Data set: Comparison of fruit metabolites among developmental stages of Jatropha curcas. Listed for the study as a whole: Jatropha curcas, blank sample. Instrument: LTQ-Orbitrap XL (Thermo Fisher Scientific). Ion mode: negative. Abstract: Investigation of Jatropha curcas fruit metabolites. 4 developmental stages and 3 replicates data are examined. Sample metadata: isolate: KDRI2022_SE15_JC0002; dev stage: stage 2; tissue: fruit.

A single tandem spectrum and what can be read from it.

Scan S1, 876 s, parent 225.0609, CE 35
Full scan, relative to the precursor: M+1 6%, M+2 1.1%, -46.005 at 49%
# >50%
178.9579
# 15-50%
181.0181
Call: Best ion formula, uncertain: C7H13O8-. This scan alone may not settle the call. Much of the strong signal is not assigned to this ion.
